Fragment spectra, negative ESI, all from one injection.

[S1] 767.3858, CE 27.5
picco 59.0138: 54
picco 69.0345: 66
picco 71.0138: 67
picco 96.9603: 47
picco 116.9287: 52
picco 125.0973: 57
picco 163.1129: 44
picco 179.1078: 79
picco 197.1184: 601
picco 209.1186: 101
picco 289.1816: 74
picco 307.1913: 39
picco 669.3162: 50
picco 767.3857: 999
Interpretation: Fragments with one fitting formula: 163.1129 C11H15O-, 125.0973 C8H13O-, 71.0138 C3H3O2-, 69.0345 C4H5O-, 59.0138 C2H3O2-.

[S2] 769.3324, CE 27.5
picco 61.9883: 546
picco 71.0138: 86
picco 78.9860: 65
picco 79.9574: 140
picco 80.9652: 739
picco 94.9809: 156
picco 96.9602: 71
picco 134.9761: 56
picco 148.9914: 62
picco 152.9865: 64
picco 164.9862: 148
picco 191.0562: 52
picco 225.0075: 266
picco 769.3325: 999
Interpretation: Fragments with one fitting formula: 71.0138 C3H3O2-.

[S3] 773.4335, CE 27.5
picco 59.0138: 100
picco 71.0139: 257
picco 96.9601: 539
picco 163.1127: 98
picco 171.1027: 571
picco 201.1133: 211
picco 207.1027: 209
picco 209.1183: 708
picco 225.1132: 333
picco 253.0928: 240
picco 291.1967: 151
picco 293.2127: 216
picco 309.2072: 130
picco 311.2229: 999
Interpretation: Fragments with one fitting formula: 171.1027 C9H15O3-, 71.0139 C3H3O2-, 59.0138 C2H3O2-.

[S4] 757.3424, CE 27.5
picco 59.0138: 74 (C2H3O2-)
picco 71.0139: 181 (C3H3O2-)
picco 96.9602: 176
picco 109.0660: 147 (C7H9O-)
picco 163.1130: 102 (C11H15O-)
picco 207.1026: 491 (C12H15O3-)
picco 209.1183: 999 (C12H17O3-)
picco 210.1217: 70
picco 225.1134: 305 (C12H17O4-)
picco 227.1290: 182 (C12H19O4-)
picco 253.0930: 142 (C9H17O8-)
picco 461.2030: 126 (C21H33O11-)
picco 653.3198: 96 (C33H49O13-)
picco 671.3275: 166
Interpretation: Best ion formula, uncertain: C34H58ClO16-. (p = 0.56).

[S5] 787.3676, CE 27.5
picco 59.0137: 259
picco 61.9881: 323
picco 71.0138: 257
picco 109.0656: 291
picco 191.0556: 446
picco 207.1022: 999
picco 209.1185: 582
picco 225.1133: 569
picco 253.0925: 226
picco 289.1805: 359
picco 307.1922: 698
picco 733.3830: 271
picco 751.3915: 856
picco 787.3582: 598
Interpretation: Mass differences fit HCl to 751.3915. Fragments with one fitting formula: 71.0138 C3H3O2-, 59.0137 C2H3O2-.

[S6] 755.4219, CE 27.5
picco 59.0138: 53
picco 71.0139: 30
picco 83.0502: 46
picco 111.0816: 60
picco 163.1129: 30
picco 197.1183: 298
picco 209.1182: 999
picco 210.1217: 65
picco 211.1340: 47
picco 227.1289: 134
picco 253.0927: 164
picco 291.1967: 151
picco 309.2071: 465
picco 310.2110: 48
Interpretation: Candidate ion formulas, none certain: C39H63O14- (score 0.86, explains 89%). Under C39H63O14-: fragments: 309.2071 C18H29O4-, 291.1967 C18H27O3-, 253.0927 C9H17O8-, 227.1289 C12H19O4-, 211.1340 C12H19O3-, 209.1182 C12H17O3-, 197.1183 C11H17O3-, 111.0816 C7H11O-, 83.0502 C5H7O-, 59.0138 C2H3O2-.

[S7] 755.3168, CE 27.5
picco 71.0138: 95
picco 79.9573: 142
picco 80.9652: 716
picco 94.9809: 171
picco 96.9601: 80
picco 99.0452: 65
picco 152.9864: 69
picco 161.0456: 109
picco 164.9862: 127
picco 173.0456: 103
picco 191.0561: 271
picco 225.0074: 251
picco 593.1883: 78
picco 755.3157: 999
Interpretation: Fragments with one fitting formula: 99.0452 C5H7O2-, 71.0138 C3H3O2-.

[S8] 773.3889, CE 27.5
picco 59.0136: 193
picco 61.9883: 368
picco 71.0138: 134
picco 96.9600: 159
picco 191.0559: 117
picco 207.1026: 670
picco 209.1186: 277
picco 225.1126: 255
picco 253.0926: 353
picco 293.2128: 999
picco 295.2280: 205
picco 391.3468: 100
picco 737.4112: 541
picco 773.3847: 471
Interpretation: Fragments with one fitting formula: 71.0138 C3H3O2-, 59.0136 C2H3O2-.

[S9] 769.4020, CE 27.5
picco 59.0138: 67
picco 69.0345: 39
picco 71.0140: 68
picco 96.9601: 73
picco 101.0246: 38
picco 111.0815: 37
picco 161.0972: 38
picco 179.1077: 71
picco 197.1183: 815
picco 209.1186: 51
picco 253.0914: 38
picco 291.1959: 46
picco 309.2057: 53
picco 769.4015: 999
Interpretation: Fragments with one fitting formula: 71.0140 C3H3O2-, 59.0138 C2H3O2-.

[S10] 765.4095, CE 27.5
picco 71.0139: 78 (C3H3O2-)
picco 78.9859: 68 (CH3O2S-)
picco 79.9574: 168
picco 80.9652: 878 (HO3S-)
picco 87.0088: 35
picco 94.9809: 198 (CH3O3S-)
picco 122.9758: 43 (C2H3O4S-)
picco 134.9759: 47 (C3H3O4S-)
picco 148.9915: 65 (C4H5O4S-)
picco 152.9863: 69 (C3H5O5S-)
picco 164.9863: 155 (C4H5O5S-)
picco 206.9966: 36 (C6H7O6S-)
picco 225.0074: 256 (C6H9O7S-)
picco 765.4092: 999 (C37H65O14S- precursor)
Interpretation: Best ion formula, uncertain: C37H65O14S-. (p = 0.50).

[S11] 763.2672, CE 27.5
picco 59.0139: 67 (C2H3O2-)
picco 67.0189: 69 (C4H3O-)
picco 68.9982: 177 (C3HO2-)
picco 71.0139: 466 (C3H3O2-)
picco 101.0245: 501 (C4H5O3-)
picco 121.0297: 67 (C7H5O2-)
picco 127.0403: 318 (C6H7O3-)
picco 139.0403: 238 (C7H7O3-)
picco 161.0248: 73 (C9H5O3-)
picco 191.0351: 67 (C10H7O4-)
picco 197.0820: 321 (C10H13O4-)
picco 241.0719: 999 (C11H13O6-)
picco 359.1348: 211 (C16H23O9-)
picco 403.1229: 141
Interpretation: Best ion formula, uncertain: C33H47O20-. (p = 0.81).

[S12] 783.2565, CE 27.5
picco 59.0138: 159 (C2H3O2-)
picco 71.0139: 89 (C3H3O2-)
picco 85.0296: 45 (C4H5O2-)
picco 89.0245: 113 (C3H5O3-)
picco 101.0244: 53 (C4H5O3-)
picco 109.0295: 43 (C6H5O2-)
picco 119.0351: 45 (C4H7O4-)
picco 121.0660: 56 (C8H9O-)
picco 149.0607: 76 (C9H9O2-)
picco 167.0713: 98 (C9H11O3-)
picco 185.0819: 81 (C9H13O4-)
picco 229.0719: 52 (C10H13O6-)
picco 391.1245: 999 (C16H23O11-)
picco 392.1281: 86
Interpretation: Best ion formula, uncertain: C32H47O22-. (p = 0.61).

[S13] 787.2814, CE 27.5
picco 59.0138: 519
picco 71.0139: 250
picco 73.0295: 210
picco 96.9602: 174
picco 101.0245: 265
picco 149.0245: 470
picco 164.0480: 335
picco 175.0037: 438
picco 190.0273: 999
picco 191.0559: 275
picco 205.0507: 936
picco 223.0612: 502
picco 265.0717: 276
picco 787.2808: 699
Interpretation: Fragments with one fitting formula: 101.0245 C4H5O3-, 73.0295 C3H5O2-, 71.0139 C3H3O2-, 59.0138 C2H3O2-.

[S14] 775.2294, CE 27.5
picco 59.0138: 82 (C2H3O2-)
picco 71.0138: 501 (C3H3O2-)
picco 89.0245: 47 (C3H5O3-)
picco 93.0345: 154 (C6H5O-)
picco 119.0501: 113 (C8H7O-)
picco 121.0293: 44 (C7H5O2-)
picco 137.0244: 137 (C7H5O3-)
picco 147.0451: 98 (C9H7O2-)
picco 163.0401: 34
picco 165.0556: 308 (C9H9O3-)
picco 191.0351: 109 (C10H7O4-)
picco 209.0452: 144 (C10H9O5-)
picco 371.0980: 999
picco 372.1015: 75
Interpretation: Best ion formula, uncertain: C33H43O21-. (p = 0.67).

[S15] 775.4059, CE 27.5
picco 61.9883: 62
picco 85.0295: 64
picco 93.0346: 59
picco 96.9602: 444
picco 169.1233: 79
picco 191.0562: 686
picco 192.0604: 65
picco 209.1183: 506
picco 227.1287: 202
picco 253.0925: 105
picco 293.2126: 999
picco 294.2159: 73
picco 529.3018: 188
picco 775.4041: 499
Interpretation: Fragments with one fitting formula: 169.1233 C10H17O2-, 93.0346 C6H5O-, 85.0295 C4H5O2-.

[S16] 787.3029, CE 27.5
picco 59.0138: 94 (C2H3O2-)
picco 68.9981: 406 (C3HO2-)
picco 71.0138: 71 (C3H3O2-)
picco 89.0245: 50 (C3H5O3-)
picco 93.0346: 130 (C6H5O-)
picco 101.0244: 999 (C4H5O3-)
picco 107.0503: 52 (C7H7O-)
picco 135.0452: 85 (C8H7O2-)
picco 137.0243: 66 (C7H5O3-)
picco 191.0561: 52 (C7H11O6-)
picco 195.0662: 402 (C10H11O4-)
picco 239.0560: 83 (C11H11O6-)
picco 401.1085: 977
picco 402.1123: 83
Interpretation: Best ion formula, uncertain: C36H51O19-. (p = 0.83).

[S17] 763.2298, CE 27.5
picco 59.0138: 357 (C2H3O2-)
picco 71.0138: 312 (C3H3O2-)
picco 89.0244: 247 (C3H5O3-)
picco 93.0346: 889 (C6H5O-)
picco 101.0245: 198 (C4H5O3-)
picco 119.0502: 254 (C8H7O-)
picco 137.0245: 292 (C7H5O3-)
picco 137.0607: 263 (C8H9O2-)
picco 163.0401: 246 (C9H7O3-)
picco 181.0506: 584 (C9H9O4-)
picco 205.0504: 227 (C11H9O4-)
picco 223.0609: 138 (C11H11O5-)
picco 343.1030: 809
picco 387.0929: 999
Interpretation: Best ion formula, uncertain: C32H43O21-. (p = 0.85).

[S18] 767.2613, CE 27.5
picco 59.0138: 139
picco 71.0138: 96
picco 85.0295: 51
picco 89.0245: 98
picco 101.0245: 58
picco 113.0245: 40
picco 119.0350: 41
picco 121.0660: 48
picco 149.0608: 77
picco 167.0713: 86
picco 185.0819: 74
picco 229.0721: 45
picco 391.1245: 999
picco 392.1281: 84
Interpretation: Fragments with one fitting formula: 101.0245 C4H5O3-, 89.0245 C3H5O3-, 85.0295 C4H5O2-, 71.0138 C3H3O2-, 59.0138 C2H3O2-.

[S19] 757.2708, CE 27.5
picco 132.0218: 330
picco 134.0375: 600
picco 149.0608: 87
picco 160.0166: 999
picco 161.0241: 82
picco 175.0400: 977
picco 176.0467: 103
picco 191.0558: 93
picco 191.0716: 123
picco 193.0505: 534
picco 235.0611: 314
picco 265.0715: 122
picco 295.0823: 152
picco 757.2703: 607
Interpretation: No annotation.

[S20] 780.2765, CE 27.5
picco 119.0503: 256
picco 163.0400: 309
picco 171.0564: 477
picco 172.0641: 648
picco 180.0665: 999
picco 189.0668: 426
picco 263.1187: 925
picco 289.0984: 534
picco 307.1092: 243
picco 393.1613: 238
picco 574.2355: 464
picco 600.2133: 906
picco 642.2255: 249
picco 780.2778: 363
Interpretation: Mass differences fit C6H12O6 to 600.2133. Fragments with one fitting formula: 171.0564 C10H7N2O-.

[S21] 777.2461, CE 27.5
picco 59.0138: 312 (C2H3O2-)
picco 69.0346: 124 (C4H5O-)
picco 71.0138: 223 (C3H3O2-)
picco 89.0244: 187 (C3H5O3-)
picco 97.0296: 108 (C5H5O2-)
picco 101.0245: 111 (C4H5O3-)
picco 113.0246: 125 (C5H5O3-)
picco 121.0660: 171 (C8H9O-)
picco 123.0453: 688 (C7H7O2-)
picco 149.0609: 291 (C9H9O2-)
picco 167.0714: 203 (C9H11O3-)
picco 179.0562: 110 (C6H11O6-)
picco 193.0505: 999 (C10H9O4-)
picco 373.1139: 690 (C16H21O10-)
Interpretation: Best ion formula, uncertain: C33H45O21-. (p = 0.78).

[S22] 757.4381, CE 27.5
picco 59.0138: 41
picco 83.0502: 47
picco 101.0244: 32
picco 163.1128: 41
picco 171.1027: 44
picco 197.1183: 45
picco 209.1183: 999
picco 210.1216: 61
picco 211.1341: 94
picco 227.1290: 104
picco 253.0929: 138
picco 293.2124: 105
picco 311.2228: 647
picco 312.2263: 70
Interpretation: No annotation.

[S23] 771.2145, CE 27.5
picco 61.9883: 166
picco 93.0346: 986 (C6H5O-)
picco 96.9602: 158
picco 107.0503: 241 (C7H7O-)
picco 119.0503: 237 (C8H7O-)
picco 135.0453: 224 (C8H7O2-)
picco 137.0245: 423 (C7H5O3-)
picco 163.0401: 346 (C9H7O3-)
picco 191.0561: 184 (C7H11O6-)
picco 207.0300: 999 (C10H7O5-)
picco 353.1022: 181
picco 383.1140: 389 (C21H19O7-)
picco 563.1765: 190
picco 709.2144: 164 (C36H37O15- (CH2O3 lost))
Interpretation: Best ion formula, uncertain: C37H39O18-. (p = 0.84).

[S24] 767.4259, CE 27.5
picco 71.0139: 98 (C3H3O2-)
picco 78.9859: 85 (CH3O2S-)
picco 79.9574: 130
picco 80.9652: 826 (HO3S-)
picco 94.9810: 162 (CH3O3S-)
picco 106.9810: 38 (C2H3O3S-)
picco 122.9759: 50 (C2H3O4S-)
picco 125.0244: 40 (C6H5O3-)
picco 134.9757: 54 (C3H3O4S-)
picco 148.9913: 70 (C4H5O4S-)
picco 152.9861: 67 (C3H5O5S-)
picco 164.9864: 114 (C4H5O5S-)
picco 225.0073: 227 (C6H9O7S-)
picco 767.4251: 999 (C37H67O14S- precursor)
Interpretation: Tentatively the lipid SQDG 28:1;O2 (C37H68O14S, [M-H]-). (p = 0.78).

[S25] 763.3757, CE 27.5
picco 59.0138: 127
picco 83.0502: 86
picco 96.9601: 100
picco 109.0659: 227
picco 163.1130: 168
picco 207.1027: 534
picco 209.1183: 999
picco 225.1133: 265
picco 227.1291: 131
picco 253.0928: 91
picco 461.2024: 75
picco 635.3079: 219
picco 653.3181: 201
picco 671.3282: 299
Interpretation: Fragments with one fitting formula: 163.1130 C11H15O-, 109.0659 C7H9O-, 83.0502 C5H7O-, 59.0138 C2H3O2-.

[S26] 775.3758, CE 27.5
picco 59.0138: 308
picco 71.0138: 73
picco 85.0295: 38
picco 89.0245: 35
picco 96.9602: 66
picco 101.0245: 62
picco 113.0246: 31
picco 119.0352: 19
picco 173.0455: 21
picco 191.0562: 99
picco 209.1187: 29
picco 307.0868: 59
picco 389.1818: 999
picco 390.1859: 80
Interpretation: Fragments with one fitting formula: 101.0245 C4H5O3-, 71.0138 C3H3O2-, 59.0138 C2H3O2-.

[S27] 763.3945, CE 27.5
picco 71.0139: 72 (C3H3O2-)
picco 78.9859: 55 (CH3O2S-)
picco 79.9574: 102
picco 80.9652: 651 (HO3S-)
picco 94.9809: 148 (CH3O3S-)
picco 106.9809: 30 (C2H3O3S-)
picco 122.9760: 32 (C2H3O4S-)
picco 134.9760: 41 (C3H3O4S-)
picco 148.9915: 53 (C4H5O4S-)
picco 152.9865: 49 (C3H5O5S-)
picco 164.9863: 114 (C4H5O5S-)
picco 206.9965: 28 (C6H7O6S-)
picco 225.0073: 188 (C6H9O7S-)
picco 763.3942: 999 (C37H63O14S- precursor)
Interpretation: Tentatively the lipid SQDG 28:3;O2 (C37H64O14S, [M-H]-). (p = 0.66).

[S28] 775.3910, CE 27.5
picco 59.0139: 131 (C2H3O2-)
picco 71.0138: 243 (C3H3O2-)
picco 73.0295: 41 (C3H5O2-)
picco 75.0088: 136 (C2H3O3-)
picco 84.9512: 31
picco 85.0296: 198 (C4H5O2-)
picco 87.0088: 70 (C3H3O3-)
picco 89.0245: 34 (C3H5O3-)
picco 96.9601: 108
picco 99.0089: 159 (C4H3O3-)
picco 101.0247: 31 (C4H5O3-)
picco 113.0245: 140 (C5H5O3-)
picco 191.0562: 38 (C7H11O6-)
picco 775.3908: 999 (C41H59O14- precursor)
Interpretation: Best ion formula, uncertain: C41H59O14-. (p = 0.58).

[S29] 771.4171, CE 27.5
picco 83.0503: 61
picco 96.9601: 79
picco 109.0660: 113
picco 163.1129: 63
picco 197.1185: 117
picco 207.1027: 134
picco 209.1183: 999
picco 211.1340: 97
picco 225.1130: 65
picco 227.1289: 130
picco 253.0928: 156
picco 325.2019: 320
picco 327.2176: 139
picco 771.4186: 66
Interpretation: Fragments with one fitting formula: 163.1129 C11H15O-, 109.0660 C7H9O-, 83.0503 C5H7O-.

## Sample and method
Organism listed for the study: Gardenia jasminoides
Mass spectrometer: Q Exactive
Data set: Reference metabolome of Gardenia jasminoides, several tissues, redundant spectra removed
